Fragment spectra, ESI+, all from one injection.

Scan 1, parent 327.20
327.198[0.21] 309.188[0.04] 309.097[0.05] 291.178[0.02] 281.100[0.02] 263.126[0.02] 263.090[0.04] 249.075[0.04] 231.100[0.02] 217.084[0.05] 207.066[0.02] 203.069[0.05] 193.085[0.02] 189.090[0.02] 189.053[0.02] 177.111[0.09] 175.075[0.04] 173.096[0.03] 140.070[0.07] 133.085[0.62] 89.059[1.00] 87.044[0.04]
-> Low-mass fragments fit 133.085 C6H13O3+, 89.059 C4H9O2+. Eluted at 3.2 min.

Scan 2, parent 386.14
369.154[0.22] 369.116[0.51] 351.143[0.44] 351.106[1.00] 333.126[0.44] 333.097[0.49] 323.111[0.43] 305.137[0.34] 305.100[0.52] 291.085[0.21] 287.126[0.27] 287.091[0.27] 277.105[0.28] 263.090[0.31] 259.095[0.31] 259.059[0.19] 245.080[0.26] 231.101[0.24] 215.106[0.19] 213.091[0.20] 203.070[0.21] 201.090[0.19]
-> No confident match or formula. Eluted at 3.2 min.

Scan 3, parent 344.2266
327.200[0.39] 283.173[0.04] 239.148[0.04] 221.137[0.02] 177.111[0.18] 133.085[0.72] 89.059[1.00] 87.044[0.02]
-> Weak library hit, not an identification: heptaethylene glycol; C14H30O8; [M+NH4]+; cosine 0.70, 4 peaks. Low-mass fragments fit 133.085 C6H13O3+, 89.059 C4H9O2+. Eluted at 3.2 min.

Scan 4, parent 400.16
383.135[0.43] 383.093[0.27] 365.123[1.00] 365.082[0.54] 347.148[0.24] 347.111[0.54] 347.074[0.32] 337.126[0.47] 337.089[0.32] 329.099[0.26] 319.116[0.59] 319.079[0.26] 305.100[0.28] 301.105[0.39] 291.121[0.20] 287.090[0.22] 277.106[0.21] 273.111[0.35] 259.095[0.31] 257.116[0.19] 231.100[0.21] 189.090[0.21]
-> Unknown. Eluted at 3.2 min.

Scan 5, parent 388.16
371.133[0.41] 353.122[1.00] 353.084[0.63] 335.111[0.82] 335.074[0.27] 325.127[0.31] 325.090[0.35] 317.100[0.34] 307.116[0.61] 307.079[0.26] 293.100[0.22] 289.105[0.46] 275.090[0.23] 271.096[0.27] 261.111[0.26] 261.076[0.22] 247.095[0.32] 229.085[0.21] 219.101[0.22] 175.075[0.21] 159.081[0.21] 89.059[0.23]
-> Low-mass fragments fit 89.059 C4H9O2+. Eluted at 3.3 min.

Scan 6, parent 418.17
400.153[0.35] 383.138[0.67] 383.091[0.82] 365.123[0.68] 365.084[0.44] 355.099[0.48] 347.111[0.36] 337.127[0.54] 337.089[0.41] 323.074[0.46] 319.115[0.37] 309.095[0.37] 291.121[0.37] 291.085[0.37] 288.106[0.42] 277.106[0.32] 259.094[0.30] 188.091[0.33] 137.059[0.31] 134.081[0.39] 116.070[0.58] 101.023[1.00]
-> Low-mass fragments fit 134.081 C5H12NO3+, 116.070 C5H10NO2+, 101.023 C4H5O3+. Eluted at 3.3 min.

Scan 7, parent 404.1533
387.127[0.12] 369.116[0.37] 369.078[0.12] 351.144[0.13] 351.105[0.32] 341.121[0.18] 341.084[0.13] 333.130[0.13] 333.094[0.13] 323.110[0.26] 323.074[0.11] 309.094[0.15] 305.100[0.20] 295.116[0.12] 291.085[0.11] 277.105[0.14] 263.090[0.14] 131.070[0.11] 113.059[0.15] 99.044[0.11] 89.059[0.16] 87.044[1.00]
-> Low-mass fragments fit 131.070 C6H11O3+, 113.059 C6H9O2+, 99.044 C5H7O2+, 89.059 C4H9O2+, 87.044 C4H7O2+. Eluted at 3.3 min.

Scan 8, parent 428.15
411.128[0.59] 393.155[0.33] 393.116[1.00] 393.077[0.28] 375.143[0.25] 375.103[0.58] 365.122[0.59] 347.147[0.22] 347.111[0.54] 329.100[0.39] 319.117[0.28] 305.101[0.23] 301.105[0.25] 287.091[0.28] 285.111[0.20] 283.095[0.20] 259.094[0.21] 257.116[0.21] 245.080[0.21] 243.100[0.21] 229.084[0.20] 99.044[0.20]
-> Low-mass fragments fit 99.044 C5H7O2+. Eluted at 3.3 min.

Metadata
Source given for the study: environmental samples
Acquired on: Q Exactive
Method: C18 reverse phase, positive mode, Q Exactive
Setting: Amazon rain-forest soil
Extract: solid phase extraction (PPL), methanol
Material: soil dissolved organic matter
Dataset: Soil DOM
